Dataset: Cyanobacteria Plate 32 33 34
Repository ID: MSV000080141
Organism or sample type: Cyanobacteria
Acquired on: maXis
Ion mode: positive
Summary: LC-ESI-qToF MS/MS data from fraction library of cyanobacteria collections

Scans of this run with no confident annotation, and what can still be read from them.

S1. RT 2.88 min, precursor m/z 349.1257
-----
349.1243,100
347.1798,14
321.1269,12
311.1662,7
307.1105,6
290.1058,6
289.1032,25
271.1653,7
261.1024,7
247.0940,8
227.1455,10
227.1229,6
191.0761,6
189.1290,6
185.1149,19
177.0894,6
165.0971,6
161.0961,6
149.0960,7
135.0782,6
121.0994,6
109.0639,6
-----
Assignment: Tentative composition C16H22NaO7+.

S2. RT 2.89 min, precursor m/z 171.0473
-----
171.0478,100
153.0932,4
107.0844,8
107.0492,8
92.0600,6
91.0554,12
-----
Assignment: Tentative composition C8H11O2S+. The call may need more than this one scan.

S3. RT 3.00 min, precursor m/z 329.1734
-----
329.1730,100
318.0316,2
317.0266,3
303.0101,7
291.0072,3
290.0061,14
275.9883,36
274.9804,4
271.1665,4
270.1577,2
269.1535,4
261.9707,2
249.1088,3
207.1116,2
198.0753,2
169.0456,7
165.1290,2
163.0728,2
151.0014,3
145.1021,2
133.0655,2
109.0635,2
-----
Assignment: Tentative composition C18H26NaO4+. This scan alone may not settle the call.

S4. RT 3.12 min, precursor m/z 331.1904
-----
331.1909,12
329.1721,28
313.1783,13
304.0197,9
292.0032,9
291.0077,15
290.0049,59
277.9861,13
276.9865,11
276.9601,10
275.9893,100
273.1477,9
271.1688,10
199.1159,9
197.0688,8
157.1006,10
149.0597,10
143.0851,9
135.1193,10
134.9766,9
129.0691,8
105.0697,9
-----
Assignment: Ion formula C20H27O4+; adduct and structure open. Some main peaks are unassigned, so the spectrum may be mixed.

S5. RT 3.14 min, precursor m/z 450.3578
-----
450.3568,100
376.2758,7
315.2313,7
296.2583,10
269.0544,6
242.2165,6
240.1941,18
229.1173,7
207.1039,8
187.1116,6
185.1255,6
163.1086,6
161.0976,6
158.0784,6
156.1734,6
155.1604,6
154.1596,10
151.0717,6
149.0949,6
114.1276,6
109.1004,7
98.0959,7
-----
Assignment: Tentative composition C27H48NO4+.

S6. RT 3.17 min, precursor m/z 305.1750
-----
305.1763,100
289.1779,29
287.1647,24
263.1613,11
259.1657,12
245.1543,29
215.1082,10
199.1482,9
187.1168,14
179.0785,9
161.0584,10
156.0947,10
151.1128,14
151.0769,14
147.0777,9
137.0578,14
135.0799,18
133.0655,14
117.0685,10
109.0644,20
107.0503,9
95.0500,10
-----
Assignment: Ion formula C18H25O4+; adduct and structure open. This scan alone may not settle the call.

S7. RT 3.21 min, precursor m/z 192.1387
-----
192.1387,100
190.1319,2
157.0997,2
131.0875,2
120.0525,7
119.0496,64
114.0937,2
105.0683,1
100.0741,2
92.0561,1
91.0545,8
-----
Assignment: Ion formula C12H18NO+; adduct and structure open. Likely class: Benzene and substituted derivatives. This scan alone may not settle the call. (p = 0.98).
Peak formulas, by exact mass: m/z 91.0545 C7H7+ | m/z 119.0496 C8H7O+ loss of C4H11N

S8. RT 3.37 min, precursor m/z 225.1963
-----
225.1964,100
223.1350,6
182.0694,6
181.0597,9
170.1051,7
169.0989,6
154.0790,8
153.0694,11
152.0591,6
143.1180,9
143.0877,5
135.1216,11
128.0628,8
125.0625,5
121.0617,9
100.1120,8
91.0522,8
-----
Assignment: Tentative composition C13H25N2O+.

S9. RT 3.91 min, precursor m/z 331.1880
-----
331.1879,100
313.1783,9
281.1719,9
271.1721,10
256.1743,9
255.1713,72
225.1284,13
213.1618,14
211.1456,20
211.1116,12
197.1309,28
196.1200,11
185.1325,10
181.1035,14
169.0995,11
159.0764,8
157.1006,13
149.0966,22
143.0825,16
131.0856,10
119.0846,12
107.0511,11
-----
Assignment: Tentative composition C18H28NaO4+. (p = 0.57).
Peak formulas, by exact mass: m/z 119.0846 C9H11+ | m/z 131.0856 C10H11+ | m/z 149.0966 C10H13O+ | m/z 157.1006 C12H13+ | m/z 185.1325 C14H17+ | m/z 211.1116 C15H15O+ | m/z 225.1284 C16H17O+ | m/z 255.1713 C16H24NaO+ loss of C2H4O3 | m/z 281.1719 C14H26NaO4+ loss of C4H2 | m/z 313.1783 C18H26NaO3+ loss of H2O | m/z 331.1879 C18H28NaO4+ (precursor)

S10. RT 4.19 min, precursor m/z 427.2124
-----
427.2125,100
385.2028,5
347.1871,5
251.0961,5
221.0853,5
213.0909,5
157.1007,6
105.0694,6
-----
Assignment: Tentative composition C25H31O6+. This scan alone may not settle the call. (p = 0.69).
Peak formulas, by exact mass: m/z 105.0694 C8H9+ | m/z 157.1007 C12H13+ | m/z 213.0909 C14H13O2+ | m/z 347.1871 C20H27O5+ loss of C5H4O | m/z 385.2028 C23H29O5+ loss of C2H2O | m/z 427.2125 C25H31O6+ (precursor)

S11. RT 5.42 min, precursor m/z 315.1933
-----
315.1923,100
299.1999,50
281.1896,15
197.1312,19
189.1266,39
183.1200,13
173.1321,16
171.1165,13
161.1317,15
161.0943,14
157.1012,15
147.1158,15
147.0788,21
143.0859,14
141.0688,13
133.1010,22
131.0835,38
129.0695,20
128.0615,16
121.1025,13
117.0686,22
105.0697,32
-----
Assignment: Tentative formulas, best first: C18H28NaO3+ (score 0.11, explains 86%). Small ions: 173.1321 C13H17+, 171.1165 C13H15+, 161.1317 C12H17+, 157.1012 C12H13+, 133.1010 C10H13+, 129.0695 C10H9+, 105.0697 C8H9+.

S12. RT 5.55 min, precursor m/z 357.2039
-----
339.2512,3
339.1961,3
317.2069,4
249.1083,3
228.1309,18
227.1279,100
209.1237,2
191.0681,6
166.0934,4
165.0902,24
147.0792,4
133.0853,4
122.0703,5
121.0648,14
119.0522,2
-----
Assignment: Ion C20H30NaO4+, likely [M+Na]+ of C20H30O4; structure open. This scan alone may not settle the call. (p = 0.76).
Peak formulas, by exact mass: m/z 121.0648 C8H9O+ | m/z 165.0902 C10H13O2+ | m/z 191.0681 C9H12NaO3+ | m/z 227.1279 C12H19O4+

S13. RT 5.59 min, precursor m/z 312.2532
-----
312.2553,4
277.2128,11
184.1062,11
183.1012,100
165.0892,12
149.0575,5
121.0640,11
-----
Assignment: [M+NH4]+ of C18H30O3, probably NP-40, CC(C)(C)CC(C)(C)c1ccc(OCCOCCO)cc1. (p = 0.74).
Ranked candidates for C18H30O3 [M+NH4]+: NP-40, CC(C)(C)CC(C)(C)c1ccc(OCCOCCO)cc1 (74%) | none of these (26%)
Peak formulas, by exact mass: m/z 121.0640 C8H9O+ | m/z 183.1012 C10H15O3+ (piece *c1ccc(OCCOCCO)cc1) | m/z 312.2553 C18H34NO3+ (precursor)

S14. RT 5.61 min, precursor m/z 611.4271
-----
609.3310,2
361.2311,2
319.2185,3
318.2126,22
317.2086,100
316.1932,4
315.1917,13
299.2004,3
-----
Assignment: Tentative composition C36H60NaO6+. (p = 0.72).
Peak formulas, by exact mass: m/z 315.1917 C18H28NaO3+ | m/z 317.2086 C18H30NaO3+

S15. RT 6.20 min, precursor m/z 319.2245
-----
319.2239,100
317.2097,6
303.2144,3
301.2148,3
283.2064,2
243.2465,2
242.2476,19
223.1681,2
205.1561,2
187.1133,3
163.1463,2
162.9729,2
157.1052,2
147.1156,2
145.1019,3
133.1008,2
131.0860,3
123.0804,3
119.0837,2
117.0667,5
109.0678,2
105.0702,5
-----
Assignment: Tentative composition C18H32NaO3+.
